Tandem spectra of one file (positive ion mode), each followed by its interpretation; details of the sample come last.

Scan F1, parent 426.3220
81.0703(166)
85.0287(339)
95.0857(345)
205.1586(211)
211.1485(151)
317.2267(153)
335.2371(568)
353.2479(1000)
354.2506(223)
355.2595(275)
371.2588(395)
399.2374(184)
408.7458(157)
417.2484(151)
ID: Composition C24H44NO5+; not identified further. A better scan would help confirm this. Some main peaks are unassigned, so the spectrum may be mixed. RT 4.0 min.

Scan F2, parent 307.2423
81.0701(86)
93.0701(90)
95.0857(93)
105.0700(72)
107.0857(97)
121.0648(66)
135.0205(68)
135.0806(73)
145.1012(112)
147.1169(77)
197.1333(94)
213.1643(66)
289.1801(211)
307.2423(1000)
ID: Fragments with one fitting formula: 147.1169 C11H15+, 145.1012 C11H13+, 107.0857 C8H11+, 105.0700 C8H9+, 95.0857 C7H11+, 93.0701 C7H9+, 81.0701 C6H9+. RT 4.0 min.

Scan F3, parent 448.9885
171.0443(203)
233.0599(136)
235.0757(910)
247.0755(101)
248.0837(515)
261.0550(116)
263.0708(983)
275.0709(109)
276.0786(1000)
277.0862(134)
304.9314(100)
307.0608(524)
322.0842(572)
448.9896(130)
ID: Formula candidates: C19H14BrO8+ 0.10. RT 4.1 min.

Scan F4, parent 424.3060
95.0857(60) C7H11+
209.1335(60) C16H17+
227.1438(67) C16H19O+
235.1492(118)
243.1383(63)
245.1541(174)
253.1592(140)
271.1699(245)
307.2433(60) C23H31+
317.2271(166)
335.2376(451) C24H31O+ (loss of H11NO4)
353.2482(1000) C24H33O2+ (loss of H9NO3)
371.2588(357) C24H35O3+ (loss of 2 H2O + NH3)
389.2699(275) C24H37O4+ (loss of H2O + NH3)
ID: [M+NH4]+ of C24H38O5; best candidate, uncertain: 7-Ketodeoxycholic acid, CC(CCC(=O)O)C1CCC2C3C(=O)CC4CC(O)CCC4(C)C3CC(O)C12C. RT 4.0 min.
Candidates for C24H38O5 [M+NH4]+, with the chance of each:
7-Ketodeoxycholic acid, CC(CCC(=O)O)C1CCC2C3C(=O)CC4CC(O)CCC4(C)C3CC(O)C12C, p=0.66
other, p=0.34

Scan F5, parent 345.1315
71.0496(44) C4H7O+
81.0704(57) C6H9+
95.0856(86) C7H11+
99.0443(67) C5H7O2+
107.0857(59) C8H11+
121.1017(46) C9H13+
133.1009(53) C10H13+
145.1020(49) C11H13+
149.0599(44) C9H9O2+
155.0709(61) C8H11O3+
226.2175(57)
327.1960(81)
327.2328(44)
345.1312(1000) precursor
ID: Best ion formula, uncertain: C17H22NaO6+. This ion alone may not settle the call. RT 4.1 min.

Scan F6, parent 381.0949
81.0701(36)
95.0492(111) C6H7O+
99.0443(55) C5H7O2+
105.0701(27)
117.0700(38)
119.0858(27)
121.0651(29)
131.0854(37)
143.0857(39)
155.0705(125) C8H11O3+
159.1168(30)
201.1279(75)
233.0789(1000) C11H14NaO4+
381.0949(949) precursor
ID: C19H18NaO7+; most likely C19H18O7 as [M+Na]+. No structure assigned. A better scan would help confirm this. RT 4.1 min.

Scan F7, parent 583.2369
95.0493(495) C6H7O+
117.0703(252) C9H9+
131.0857(168) C10H11+
143.0858(1000) C11H11+
155.0860(162) C12H11+
159.1170(256) C12H15+
183.1171(172) C14H15+
201.1277(604) C14H17O+
283.1306(131) C16H20NaO3+
343.1526(276) C18H24NaO5+
403.1734(393) C20H28NaO7+
463.1953(471) C22H32NaO9+
523.2160(665) C24H36NaO11+ (loss of C2H4O2)
583.2365(918) precursor
ID: Best ion formula, uncertain: C26H40NaO13+. RT 4.1 min.

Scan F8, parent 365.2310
67.0548(44) C5H7+
81.0702(115) C6H9+
93.0701(49) C7H9+
108.0183(44)
109.0650(89) C7H9O+
111.0443(58) C6H7O2+
113.0598(50) C6H9O2+
147.0421(47)
149.0601(54) C9H9O2+
195.0992(99)
291.1968(75) C18H27O3+ (loss of C3H6O2)
303.1948(57)
347.1839(62)
365.2312(1000) precursor
ID: Best ion formula, uncertain: C21H33O5+. A better scan would help confirm this. RT 4.1 min.

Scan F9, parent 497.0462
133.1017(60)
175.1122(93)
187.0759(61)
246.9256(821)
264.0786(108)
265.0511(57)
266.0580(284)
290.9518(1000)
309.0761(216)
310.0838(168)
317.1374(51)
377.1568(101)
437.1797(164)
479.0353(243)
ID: Losses from the precursor: H2O to 479.0353. Fragments with one fitting formula: 133.1017 C10H13+. RT 4.0 min.

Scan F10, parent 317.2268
85.0286(118)
86.0321(34)
95.0857(46) C7H11+
117.0703(41) C9H9+
119.0858(32) C9H11+
209.1328(351) C16H17+
223.1485(28) C17H19+ (loss of C7H10)
235.1492(59) C18H19+ (loss of C6H10)
259.1333(138)
261.1649(38) C20H21+ (loss of C4H8)
263.1804(63) C20H23+ (loss of C4H6)
275.1806(26) C21H23+ (loss of C3H6)
277.1442(25)
317.2267(1000) precursor
ID: Best ion formula, uncertain: C24H29+. May be an in-source fragment. RT 4.0 min.

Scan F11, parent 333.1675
97.0650(108) C6H9O+
99.0443(37) C5H7O2+
107.0853(44) C8H11+
109.0650(75) C7H9O+
109.1013(36) C8H13+
121.1012(32) C9H13+
135.0798(34) C9H11O+
157.1011(34) C12H13+
269.1070(51)
271.2068(59)
297.1850(41)
315.1944(147)
315.2362(42)
333.1675(1000) precursor
ID: Best ion formula, uncertain: C17H26NaO5+. A better scan would help confirm this. RT 4.1 min.

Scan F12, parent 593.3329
73.0354(22)
78.9162(21)
180.1021(529) C10H14NO2+
273.1602(58) C16H21N2O2+
285.1598(41) C17H21N2O2+
289.1528(28)
301.1552(1000) C17H21N2O3+
301.1896(52)
303.1689(116)
343.1655(158) C19H23N2O4+
344.1739(433) C19H24N2O4+•
372.8206(62)
468.2482(55)
593.3324(141) precursor
ID: [M+H]+ of C33H44N4O6; best candidate, uncertain: Urobilinogen, CCC1=C(C)C(Cc2[nH]c(Cc3[nH]c(CC4NC(=O)C(C)=C4CC)c(C)c3CCC(=O)O)c(CCC(=O)O)c2C)NC1=O. Likely class: Tetrapyrroles and derivatives. RT 4.1 min.
Candidates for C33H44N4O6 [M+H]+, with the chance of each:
Urobilinogen, CCC1=C(C)C(Cc2[nH]c(Cc3[nH]c(CC4NC(=O)C(C)=C4CC)c(C)c3CCC(=O)O)c(CCC(=O)O)c2C)NC1=O, p=0.55
CCC=C(C)C(Cc1[nH]c(C=C2N=C(CC3NC(=O)C(C)=C3CC)C(C)=C2CCC(=O)O)c(CCC(=O)O)c1C)NC=O, p=0.05
other, p=0.40

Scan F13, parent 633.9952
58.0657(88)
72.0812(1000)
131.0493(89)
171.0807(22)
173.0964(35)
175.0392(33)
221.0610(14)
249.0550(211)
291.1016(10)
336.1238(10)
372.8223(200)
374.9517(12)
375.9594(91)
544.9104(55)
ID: Fragments with one fitting formula: 72.0812 C4H10N+, 58.0657 C3H8N+. RT 4.0 min.

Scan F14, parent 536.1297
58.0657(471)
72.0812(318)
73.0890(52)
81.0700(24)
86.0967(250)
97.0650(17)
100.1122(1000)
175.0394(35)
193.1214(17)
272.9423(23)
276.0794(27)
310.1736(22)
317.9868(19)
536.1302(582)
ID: Fragments with one fitting formula: 100.1122 C6H14N+, 86.0967 C5H12N+, 72.0812 C4H10N+, 58.0657 C3H8N+. RT 4.0 min.

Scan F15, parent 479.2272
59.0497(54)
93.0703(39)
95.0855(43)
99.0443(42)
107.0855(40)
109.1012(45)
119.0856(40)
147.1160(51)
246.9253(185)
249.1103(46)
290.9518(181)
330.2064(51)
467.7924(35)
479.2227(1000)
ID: Fragments with one fitting formula: 119.0856 C9H11+, 109.1012 C8H13+, 107.0855 C8H11+, 99.0443 C5H7O2+, 95.0855 C7H11+, 93.0703 C7H9+, 59.0497 C3H7O+. RT 4.1 min.

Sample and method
Species: Homo sapiens
Instrument: Q Exactive
Preparation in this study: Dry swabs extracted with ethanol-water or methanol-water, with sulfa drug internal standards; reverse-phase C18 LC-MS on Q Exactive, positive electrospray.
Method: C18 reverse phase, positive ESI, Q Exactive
Clinical group: Staphylococcus aureus device infection
Time: day 10
Material: feces swab
Extract: ethanol-water (9:1)
Treatment: bacteriophage therapy with antibiotics
Study: Bacteriophage
